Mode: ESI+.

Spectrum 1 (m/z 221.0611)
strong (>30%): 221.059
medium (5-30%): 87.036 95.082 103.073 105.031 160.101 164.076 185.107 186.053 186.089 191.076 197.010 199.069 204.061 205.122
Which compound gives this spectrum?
Composition C10H10ClN4+; not identified further. A better scan would help confirm this. Retention time: 1.4 min.

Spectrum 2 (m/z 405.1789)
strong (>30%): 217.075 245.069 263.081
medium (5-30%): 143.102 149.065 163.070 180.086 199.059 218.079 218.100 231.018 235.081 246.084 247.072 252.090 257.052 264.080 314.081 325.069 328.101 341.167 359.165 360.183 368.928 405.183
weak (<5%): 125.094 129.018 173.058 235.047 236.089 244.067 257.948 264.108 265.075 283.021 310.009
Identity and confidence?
Tentative composition C24H25N2O4+. A better scan would help confirm this. (p = 0.73). Retention time: 1.5 min.

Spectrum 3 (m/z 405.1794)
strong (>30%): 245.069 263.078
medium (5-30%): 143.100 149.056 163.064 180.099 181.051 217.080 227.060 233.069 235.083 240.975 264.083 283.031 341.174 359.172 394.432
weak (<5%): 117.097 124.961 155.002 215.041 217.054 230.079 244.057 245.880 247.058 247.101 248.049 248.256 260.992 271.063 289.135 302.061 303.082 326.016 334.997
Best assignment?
Neutral losses: CH2O2 to 359.172. Tentative composition C24H25N2O4+. A better scan would help confirm this. (p = 0.77). Retention time: 1.5 min.

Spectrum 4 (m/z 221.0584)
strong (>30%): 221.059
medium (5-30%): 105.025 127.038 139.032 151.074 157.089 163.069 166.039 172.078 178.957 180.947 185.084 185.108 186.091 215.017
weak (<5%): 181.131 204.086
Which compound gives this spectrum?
Composition C10H10ClN4+; not identified further. A better scan would help confirm this. Retention time: 1.4 min.

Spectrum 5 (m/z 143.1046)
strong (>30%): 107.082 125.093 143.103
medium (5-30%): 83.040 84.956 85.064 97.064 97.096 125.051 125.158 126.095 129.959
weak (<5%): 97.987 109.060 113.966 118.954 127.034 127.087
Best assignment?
Neutral losses: H2O to 125.093, 2 H2O to 107.082. Tentative composition C6H16NaO2+. This ion alone may not settle the call. (p = 0.81). Retention time: 1.4 min.

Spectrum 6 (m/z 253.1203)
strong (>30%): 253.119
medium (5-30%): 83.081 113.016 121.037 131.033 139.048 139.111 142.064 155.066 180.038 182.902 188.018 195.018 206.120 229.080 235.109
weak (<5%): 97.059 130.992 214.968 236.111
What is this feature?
Neutral losses: H2O to 235.109. Tentative composition C12H17N2O4+. A better scan would help confirm this. Retention time: 0.9 min.

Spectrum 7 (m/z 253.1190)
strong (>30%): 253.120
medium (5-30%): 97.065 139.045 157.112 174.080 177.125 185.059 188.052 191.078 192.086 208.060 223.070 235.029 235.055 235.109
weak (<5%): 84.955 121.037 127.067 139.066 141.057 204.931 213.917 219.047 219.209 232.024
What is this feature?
Neutral losses: H2O to 235.109, C2H7N to 208.060. Tentative composition C12H17N2O4+. A better scan would help confirm this. Retention time: 0.7 min.

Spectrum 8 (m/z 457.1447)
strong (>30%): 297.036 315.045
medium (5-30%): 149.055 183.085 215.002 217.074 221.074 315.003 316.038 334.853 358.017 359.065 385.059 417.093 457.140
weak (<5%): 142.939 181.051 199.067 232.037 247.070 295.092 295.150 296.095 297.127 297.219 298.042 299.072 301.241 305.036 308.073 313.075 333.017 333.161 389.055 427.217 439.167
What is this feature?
Candidate ion formulas, none certain: C19H25N2O11+, score 0.16. Retention time: 1.5 min.

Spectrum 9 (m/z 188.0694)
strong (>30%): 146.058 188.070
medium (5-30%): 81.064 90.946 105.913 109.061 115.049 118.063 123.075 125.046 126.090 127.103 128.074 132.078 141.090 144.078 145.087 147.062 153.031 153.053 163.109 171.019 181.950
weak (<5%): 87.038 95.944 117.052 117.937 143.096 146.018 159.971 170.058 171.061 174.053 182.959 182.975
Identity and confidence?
Neutral losses: H2O + NH3 to 153.031, C2H2O to 146.058. Peaks explained: 146.058 C9H8NO+, 118.063 C8H8N+. Tentative composition C11H10NO2+. Retention time: 1.3 min.

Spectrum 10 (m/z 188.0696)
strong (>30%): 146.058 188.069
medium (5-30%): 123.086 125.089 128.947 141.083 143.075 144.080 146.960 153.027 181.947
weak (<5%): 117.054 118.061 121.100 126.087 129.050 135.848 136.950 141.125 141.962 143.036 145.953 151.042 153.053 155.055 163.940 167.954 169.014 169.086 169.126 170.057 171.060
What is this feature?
Neutral losses: C2H2O to 146.058, CO2 to 144.080. Fragment formulas: 146.058 C9H8NO+, 144.080 C10H10N+. Tentative composition C11H10NO2+. Retention time: 1.3 min.

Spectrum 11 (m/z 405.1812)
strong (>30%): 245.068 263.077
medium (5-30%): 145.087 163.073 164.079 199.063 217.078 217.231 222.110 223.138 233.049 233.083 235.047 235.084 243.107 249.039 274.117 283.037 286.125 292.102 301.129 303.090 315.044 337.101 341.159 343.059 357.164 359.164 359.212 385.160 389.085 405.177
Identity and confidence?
Tentative composition C24H25N2O4+. A better scan would help confirm this. Retention time: 1.5 min.

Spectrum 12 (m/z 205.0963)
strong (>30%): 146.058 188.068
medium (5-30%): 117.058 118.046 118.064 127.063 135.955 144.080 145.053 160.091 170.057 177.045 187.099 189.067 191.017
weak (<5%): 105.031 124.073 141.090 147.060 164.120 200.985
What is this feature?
Neutral losses: NH3 to 188.068. Fragments: 188.068 C11H10NO2+, 146.058 C9H8NO+, 144.080 C10H10N+, 118.064 C8H8N+, 105.031 C7H5O+. Likely formula C11H12N2O2 ([M+H]+, ion C11H13N2O2+). (p = 0.81). Retention time: 1.2 min.
Ranked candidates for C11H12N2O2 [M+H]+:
2-(1H-indol-3-ylmethylamino)acetic acid, O=C(O)CNCc1c[nH]c2ccccc12 13%
Tryptophan, NC(Cc1c[nH]c2ccccc12)C(=O)O 8%
not listed 79%

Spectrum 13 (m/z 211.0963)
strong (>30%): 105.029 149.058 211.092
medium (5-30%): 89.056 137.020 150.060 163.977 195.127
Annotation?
[M+H]+ of C11H14O4; best candidate, uncertain: 2-(2-Hydroxyethoxy)ethyl benzoate, O=C(OCCOCCO)c1ccccc1. Likely class: Benzene and substituted derivatives. A better scan would help confirm this. (p = 0.58). Retention time: 0.9 min.
Ranked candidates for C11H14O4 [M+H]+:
2-(2-Hydroxyethoxy)ethyl benzoate, O=C(OCCOCCO)c1ccccc1 58%
not listed 42%

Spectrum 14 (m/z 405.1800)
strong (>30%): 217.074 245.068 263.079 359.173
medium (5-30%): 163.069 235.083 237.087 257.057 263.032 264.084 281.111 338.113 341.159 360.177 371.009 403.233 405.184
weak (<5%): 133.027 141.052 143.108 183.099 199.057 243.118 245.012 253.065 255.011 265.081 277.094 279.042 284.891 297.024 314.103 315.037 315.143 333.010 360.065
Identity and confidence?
Neutral losses: CH2O2 to 359.173. Tentative composition C24H25N2O4+. A better scan would help confirm this. (p = 0.73). Retention time: 1.5 min.

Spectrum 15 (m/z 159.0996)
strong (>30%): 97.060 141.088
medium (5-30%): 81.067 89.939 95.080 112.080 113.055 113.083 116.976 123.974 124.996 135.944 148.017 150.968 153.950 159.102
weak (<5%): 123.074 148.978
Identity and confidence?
Neutral losses: H2O to 141.088. Composition C8H15O3+; not identified further. A better scan would help confirm this. Retention time: 1.7 min.

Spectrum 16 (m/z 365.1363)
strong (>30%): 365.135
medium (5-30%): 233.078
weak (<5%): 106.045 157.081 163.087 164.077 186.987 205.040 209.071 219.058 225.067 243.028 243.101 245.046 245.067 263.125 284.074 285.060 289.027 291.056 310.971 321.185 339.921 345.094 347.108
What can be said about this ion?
[M+Na]+ of C20H22O5; best candidate, uncertain: Di(propylene glycol) dibenzoate, CC(COCC(C)OC(=O)c1ccccc1)OC(=O)c1ccccc1. This ion alone may not settle the call. (p = 0.57). Retention time: 1.0 min.

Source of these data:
Organism: Homo sapiens
Mass spectrometer: maXis
Study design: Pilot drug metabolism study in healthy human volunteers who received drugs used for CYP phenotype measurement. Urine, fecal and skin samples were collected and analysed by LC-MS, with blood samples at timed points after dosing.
Sample: material: skin; clinical group: healthy
Dataset: DrugMetabolism
Repository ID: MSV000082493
